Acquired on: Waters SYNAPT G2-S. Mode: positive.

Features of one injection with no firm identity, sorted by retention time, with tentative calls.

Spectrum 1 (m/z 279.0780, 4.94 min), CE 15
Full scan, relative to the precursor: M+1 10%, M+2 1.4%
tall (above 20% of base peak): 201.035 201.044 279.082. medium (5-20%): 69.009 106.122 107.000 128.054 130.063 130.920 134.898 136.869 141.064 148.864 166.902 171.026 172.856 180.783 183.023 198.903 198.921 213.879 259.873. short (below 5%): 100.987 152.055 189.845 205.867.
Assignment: Ranked ion formulas (unconfirmed): C13H15N2O3S+, score 0.17.

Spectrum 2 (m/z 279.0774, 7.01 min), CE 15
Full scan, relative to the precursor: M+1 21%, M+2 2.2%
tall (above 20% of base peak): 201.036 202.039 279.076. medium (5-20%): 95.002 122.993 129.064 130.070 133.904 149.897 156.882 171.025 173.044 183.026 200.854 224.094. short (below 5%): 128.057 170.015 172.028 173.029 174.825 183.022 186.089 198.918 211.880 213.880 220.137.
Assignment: Ranked ion formulas (unconfirmed): C13H15N2O3S+, score 0.11.

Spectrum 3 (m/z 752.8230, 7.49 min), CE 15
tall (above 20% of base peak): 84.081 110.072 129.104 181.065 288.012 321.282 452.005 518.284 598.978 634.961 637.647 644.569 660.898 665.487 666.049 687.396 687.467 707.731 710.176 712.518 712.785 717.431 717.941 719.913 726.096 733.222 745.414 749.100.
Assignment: No confident match or formula. The spectrum may be mixed.

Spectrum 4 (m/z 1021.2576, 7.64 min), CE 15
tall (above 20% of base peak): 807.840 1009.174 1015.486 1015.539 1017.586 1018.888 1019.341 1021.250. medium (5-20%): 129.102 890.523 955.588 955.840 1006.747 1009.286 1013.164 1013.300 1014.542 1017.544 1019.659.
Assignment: Likely multiply charged ion. Another ion of the same compound would help confirm this. The spectrum may be mixed.

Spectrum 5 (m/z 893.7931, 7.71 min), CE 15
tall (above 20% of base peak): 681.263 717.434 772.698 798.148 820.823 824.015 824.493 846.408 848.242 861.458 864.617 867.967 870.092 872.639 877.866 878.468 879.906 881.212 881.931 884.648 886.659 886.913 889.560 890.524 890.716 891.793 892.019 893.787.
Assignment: Likely multiply charged ion. Another ion of the same compound would help confirm this. The spectrum may be mixed.

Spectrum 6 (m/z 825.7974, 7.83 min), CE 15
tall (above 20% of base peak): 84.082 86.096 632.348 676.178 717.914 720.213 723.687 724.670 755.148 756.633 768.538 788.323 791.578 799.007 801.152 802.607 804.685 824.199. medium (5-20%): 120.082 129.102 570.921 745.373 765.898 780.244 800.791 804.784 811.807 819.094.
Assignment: Unassigned. The spectrum may be mixed.

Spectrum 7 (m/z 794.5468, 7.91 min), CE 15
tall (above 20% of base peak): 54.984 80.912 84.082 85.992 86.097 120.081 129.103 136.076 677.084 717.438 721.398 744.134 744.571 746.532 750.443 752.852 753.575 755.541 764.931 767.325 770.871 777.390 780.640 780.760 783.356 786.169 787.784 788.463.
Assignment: No confident match or formula. The spectrum may be mixed.

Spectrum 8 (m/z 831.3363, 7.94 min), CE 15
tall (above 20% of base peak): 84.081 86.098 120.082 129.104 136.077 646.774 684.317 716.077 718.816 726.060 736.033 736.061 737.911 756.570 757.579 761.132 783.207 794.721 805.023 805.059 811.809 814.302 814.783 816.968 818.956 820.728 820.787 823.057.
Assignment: No confident match or formula. The spectrum may be mixed.

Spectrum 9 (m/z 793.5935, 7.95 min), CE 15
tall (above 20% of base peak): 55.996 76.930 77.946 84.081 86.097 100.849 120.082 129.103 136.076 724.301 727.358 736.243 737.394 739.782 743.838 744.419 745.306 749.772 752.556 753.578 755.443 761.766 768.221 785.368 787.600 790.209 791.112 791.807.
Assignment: Unassigned. The spectrum may be mixed.

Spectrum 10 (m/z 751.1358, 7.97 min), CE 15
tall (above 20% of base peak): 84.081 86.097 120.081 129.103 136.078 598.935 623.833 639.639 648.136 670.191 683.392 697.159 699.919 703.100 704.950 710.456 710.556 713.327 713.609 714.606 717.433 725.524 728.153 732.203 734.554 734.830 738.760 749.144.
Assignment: Not annotated. The spectrum may be mixed.

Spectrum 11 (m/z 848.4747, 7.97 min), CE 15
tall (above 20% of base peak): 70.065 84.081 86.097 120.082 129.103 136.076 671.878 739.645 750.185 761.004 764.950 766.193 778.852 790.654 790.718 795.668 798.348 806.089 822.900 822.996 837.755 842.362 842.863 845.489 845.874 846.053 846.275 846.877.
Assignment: Not annotated. The spectrum may be mixed.

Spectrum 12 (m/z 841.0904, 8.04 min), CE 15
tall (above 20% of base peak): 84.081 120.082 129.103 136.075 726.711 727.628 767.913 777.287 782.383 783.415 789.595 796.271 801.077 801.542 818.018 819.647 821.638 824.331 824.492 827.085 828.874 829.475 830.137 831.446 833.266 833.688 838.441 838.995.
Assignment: Unassigned. The spectrum may be mixed.

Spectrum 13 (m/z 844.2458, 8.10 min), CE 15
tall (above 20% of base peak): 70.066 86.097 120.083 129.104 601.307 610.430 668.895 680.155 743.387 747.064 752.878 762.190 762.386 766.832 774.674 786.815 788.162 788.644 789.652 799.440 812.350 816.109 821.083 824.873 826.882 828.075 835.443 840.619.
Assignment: Not annotated. The spectrum may be mixed.

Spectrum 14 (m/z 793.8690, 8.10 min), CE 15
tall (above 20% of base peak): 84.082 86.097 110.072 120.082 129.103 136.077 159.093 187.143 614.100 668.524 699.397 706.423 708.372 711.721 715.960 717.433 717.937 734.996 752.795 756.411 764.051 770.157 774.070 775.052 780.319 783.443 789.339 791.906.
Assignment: Unknown. The spectrum may be mixed.

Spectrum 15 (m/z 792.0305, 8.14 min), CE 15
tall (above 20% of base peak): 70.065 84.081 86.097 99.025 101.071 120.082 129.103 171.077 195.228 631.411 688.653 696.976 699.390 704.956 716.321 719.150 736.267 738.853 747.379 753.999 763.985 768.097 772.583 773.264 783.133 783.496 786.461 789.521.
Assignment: No confident match or formula. The spectrum may be mixed.

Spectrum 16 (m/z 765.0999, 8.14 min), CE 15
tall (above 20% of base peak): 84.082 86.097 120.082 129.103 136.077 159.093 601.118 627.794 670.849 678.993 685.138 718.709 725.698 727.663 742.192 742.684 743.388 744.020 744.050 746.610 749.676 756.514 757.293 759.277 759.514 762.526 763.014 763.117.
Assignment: No confident match or formula. The spectrum may be mixed.

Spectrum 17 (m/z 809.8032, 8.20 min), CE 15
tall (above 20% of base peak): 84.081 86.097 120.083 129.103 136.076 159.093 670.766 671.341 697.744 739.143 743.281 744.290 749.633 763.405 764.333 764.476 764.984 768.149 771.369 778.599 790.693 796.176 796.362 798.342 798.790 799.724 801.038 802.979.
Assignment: Not annotated. The spectrum may be mixed.

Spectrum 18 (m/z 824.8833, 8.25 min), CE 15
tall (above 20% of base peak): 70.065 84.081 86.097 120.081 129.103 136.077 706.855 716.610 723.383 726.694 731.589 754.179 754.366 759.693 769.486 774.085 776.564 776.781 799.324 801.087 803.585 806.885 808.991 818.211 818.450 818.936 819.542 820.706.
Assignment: No annotation. The spectrum may be mixed.

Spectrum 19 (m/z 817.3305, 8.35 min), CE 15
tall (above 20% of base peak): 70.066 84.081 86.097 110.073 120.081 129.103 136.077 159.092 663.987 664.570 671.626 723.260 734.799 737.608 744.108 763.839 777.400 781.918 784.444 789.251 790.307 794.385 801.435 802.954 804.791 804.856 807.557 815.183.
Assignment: Unknown. The spectrum may be mixed.
